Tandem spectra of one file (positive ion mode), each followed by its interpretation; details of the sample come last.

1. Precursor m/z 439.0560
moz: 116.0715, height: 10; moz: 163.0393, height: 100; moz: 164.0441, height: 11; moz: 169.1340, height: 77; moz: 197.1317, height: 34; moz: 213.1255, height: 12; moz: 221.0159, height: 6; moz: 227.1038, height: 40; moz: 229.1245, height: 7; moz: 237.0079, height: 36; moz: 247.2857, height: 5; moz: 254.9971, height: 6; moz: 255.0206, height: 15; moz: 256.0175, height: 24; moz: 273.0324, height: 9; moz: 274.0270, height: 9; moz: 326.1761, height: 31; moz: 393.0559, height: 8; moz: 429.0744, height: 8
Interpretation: Probably not a sample metabolite as such: calcium adduct ion, CaC17H19O11+. A better scan would help confirm this. Confidence 0.69. Retention time: 83 s.

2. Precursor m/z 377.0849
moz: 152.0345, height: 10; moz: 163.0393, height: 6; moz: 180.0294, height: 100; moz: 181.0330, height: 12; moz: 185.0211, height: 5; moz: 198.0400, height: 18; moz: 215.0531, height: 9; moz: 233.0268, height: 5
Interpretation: Ion formula probably C16H18NaO9+. Some main peaks are unassigned, so the spectrum may be mixed. Retention time: 82 s.

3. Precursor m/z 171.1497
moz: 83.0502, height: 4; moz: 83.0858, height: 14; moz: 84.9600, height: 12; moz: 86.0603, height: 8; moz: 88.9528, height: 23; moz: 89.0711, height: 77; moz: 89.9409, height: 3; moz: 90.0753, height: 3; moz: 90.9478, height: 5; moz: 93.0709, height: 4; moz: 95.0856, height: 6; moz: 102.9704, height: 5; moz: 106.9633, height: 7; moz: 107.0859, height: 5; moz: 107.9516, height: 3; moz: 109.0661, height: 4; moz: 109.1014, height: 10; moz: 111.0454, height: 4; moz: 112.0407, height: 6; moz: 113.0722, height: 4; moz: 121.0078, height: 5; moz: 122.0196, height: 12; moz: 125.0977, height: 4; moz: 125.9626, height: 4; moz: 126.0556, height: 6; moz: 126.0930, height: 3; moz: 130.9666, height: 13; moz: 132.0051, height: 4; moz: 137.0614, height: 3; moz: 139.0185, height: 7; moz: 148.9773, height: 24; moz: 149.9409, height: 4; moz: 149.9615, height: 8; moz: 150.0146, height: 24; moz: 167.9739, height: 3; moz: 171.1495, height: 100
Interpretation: Likely formula C9H18N2O ([M+H]+, ion C9H19N2O+). A better scan would help confirm this. Confidence 0.76. Retention time: 83 s.

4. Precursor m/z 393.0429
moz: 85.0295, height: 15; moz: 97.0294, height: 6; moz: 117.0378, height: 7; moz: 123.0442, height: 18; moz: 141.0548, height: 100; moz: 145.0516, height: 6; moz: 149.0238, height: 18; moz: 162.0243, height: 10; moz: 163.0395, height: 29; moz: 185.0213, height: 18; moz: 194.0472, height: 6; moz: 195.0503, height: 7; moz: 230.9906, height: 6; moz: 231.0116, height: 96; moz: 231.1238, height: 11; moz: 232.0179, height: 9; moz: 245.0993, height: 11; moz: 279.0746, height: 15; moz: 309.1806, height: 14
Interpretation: Likely formula C15H14O11 ([M+Na]+, ion C15H14NaO11+). A better scan would help confirm this. Confidence 0.74. Retention time: 82 s.
Possible structures for C15H14O11 [M+Na]+ (probability): 2-O-Caffeoylhydroxycitric acid, O=C(O)CC(O)(C(=O)O)C(OC(=O)C=Cc1ccc(O)c(O)c1)C(=O)O 0.41 | other 0.59

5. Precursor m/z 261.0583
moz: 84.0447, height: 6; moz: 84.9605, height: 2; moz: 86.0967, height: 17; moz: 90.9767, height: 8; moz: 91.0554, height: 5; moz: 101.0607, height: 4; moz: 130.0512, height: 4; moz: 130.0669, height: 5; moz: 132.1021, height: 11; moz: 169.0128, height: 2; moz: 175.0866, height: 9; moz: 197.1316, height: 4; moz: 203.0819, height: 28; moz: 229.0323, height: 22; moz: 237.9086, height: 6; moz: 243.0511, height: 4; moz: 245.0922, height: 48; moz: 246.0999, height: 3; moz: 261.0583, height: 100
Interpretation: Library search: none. No confident formula. Neutral losses: CH4O to 229.0323. By mass alone: 101.0607 C5H9O2+, 84.0447 C4H6NO+. Retention time: 85 s.

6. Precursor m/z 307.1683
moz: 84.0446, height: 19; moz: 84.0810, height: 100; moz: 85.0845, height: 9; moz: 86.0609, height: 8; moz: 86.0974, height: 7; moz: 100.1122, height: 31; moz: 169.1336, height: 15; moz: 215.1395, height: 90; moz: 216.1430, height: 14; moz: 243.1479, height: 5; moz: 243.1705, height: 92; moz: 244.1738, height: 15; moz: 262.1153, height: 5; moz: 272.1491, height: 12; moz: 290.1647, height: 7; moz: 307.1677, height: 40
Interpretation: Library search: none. Formula candidates: C13H27N2O4S+ (85% of fragment height). Top candidate: [M+H]+ of C13H26N2O4S. By mass alone: 100.1122 C6H14N+, 84.0810 C5H10N+, 84.0446 C4H6NO+. Retention time: 80 s.

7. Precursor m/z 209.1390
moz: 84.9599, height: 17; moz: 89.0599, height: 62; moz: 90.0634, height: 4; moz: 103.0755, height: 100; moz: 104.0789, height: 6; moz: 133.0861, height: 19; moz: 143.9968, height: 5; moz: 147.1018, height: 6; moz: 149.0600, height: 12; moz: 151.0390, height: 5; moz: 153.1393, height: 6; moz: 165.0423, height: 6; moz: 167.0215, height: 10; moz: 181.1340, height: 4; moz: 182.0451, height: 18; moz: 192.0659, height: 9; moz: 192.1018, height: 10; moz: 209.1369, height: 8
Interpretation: Tentatively COCCOCCOCCOCCO (C9H20O5, [M+H]+). Likely class: Organooxygen compounds. Confidence 0.68. Retention time: 87 s.
Possible structures for C9H20O5 [M+H]+ (probability): COCCOCCOCCOCCO 0.68 | other 0.32

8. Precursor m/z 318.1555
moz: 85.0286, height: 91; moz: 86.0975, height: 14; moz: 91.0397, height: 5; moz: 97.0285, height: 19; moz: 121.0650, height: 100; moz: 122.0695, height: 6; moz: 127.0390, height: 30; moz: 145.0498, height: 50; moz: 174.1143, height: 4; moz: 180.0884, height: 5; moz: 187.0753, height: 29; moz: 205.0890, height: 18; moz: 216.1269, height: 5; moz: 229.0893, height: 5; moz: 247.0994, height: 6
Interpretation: Tentatively Salidroside, OCC1OC(OCCc2ccc(O)cc2)C(O)C(O)C1O or a related isomer (C14H20O7, [M+NH4]+). Likely class: Organooxygen compounds. Confidence 0.67. Retention time: 89 s.
Possible structures for C14H20O7 [M+NH4]+ (probability): Salidroside, OCC1OC(OCCc2ccc(O)cc2)C(O)C(O)C1O 0.67 | OCCc1ccc(OC2OC(CO)C(O)C(O)C2O)cc1 0.09 | other 0.24

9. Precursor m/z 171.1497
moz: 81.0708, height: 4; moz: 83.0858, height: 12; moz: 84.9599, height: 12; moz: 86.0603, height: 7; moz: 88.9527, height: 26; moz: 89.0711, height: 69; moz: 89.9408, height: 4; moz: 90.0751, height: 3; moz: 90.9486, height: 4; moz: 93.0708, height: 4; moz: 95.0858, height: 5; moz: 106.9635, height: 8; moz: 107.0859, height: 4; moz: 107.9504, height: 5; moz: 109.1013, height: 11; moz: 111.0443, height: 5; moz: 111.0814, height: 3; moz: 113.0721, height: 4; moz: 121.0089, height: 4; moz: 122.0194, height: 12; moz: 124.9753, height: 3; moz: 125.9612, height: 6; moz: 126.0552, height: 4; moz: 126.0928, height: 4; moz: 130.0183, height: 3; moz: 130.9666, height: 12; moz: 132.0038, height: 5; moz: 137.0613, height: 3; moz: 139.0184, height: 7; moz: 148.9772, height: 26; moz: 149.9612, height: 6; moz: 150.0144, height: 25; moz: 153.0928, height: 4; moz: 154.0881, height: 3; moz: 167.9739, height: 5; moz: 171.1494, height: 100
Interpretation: Ion formula probably C9H19N2O+. The call may need more than this one scan. Retention time: 88 s.

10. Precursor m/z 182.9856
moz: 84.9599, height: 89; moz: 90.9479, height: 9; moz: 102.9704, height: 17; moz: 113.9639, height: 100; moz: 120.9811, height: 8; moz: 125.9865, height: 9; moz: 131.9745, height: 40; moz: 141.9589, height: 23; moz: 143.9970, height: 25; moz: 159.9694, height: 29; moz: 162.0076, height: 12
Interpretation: Reads as inorganic or metal-containing ion. Confidence 0.80. Retention time: 84 s.

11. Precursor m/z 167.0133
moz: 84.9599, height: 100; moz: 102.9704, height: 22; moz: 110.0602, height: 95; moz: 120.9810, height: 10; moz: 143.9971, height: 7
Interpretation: Reads as inorganic or metal-containing ion. A better scan would help confirm this. Confidence 0.76. Retention time: 84 s.

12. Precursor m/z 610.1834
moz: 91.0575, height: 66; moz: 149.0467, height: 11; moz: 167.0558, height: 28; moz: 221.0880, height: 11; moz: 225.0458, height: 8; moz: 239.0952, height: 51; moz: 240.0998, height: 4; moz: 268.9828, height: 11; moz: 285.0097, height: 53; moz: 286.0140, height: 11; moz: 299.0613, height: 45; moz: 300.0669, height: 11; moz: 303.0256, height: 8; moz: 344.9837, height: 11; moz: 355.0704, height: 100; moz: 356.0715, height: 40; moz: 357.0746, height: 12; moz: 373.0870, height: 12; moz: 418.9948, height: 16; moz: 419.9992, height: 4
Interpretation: Reads as siloxane background ion. Confidence 0.95. Retention time: 88 s.

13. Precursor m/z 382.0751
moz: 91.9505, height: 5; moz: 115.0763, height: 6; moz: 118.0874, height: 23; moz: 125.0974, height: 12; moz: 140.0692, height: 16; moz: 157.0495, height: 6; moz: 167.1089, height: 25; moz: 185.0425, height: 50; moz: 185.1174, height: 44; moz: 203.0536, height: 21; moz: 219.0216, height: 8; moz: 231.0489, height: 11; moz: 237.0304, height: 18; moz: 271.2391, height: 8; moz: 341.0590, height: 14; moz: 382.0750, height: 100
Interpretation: Ion formula probably C14H17NNaO10+. Another ion of the same compound would help confirm this. Retention time: 82 s.

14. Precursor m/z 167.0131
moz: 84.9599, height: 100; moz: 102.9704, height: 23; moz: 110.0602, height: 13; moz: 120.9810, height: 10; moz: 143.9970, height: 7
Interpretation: Reads as inorganic or metal-containing ion. Confidence 0.80. Retention time: 90 s.

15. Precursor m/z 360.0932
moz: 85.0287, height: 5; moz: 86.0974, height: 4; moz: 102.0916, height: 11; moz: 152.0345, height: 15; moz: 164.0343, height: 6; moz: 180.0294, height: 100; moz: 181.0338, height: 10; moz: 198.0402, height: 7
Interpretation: Tentatively TRIBOA-glucoside, O=C1C(OC2OC(CO)C(O)C(O)C2O)Oc2cc(O)ccc2N1O or a related isomer (C14H17NO10, [M+H]+). Confidence 0.52. Retention time: 85 s.
Possible structures for C14H17NO10 [M+H]+ (probability): TRIBOA-glucoside, O=C1C(OC2OC(CO)C(O)C(O)C2O)Oc2cc(O)ccc2N1O 0.52 | other 0.48

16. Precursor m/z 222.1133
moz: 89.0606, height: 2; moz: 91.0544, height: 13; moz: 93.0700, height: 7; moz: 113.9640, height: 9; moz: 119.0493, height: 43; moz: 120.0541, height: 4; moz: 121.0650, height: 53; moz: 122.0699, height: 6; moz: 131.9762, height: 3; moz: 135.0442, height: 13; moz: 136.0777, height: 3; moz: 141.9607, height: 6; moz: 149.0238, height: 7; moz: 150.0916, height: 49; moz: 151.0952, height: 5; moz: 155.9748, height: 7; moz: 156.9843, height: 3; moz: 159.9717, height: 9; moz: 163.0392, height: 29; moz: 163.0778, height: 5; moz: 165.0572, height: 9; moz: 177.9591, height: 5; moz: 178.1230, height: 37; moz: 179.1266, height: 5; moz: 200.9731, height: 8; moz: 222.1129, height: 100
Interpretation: Likely formula C12H15NO3 ([M+H]+, ion C12H16NO3+). A better scan would help confirm this. Confidence 0.80. Retention time: 84 s.

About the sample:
Sample origin: Zea mays
Instrument: Q-Exactive
Preparation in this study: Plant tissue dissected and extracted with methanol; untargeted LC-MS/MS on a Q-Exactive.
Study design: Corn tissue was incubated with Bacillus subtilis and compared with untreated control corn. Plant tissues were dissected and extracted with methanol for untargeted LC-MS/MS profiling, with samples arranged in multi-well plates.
Treatment: untreated control
Material: corn plant tissue
Extract: methanol
Study: Corn-Bacillus Interaction V
MassIVE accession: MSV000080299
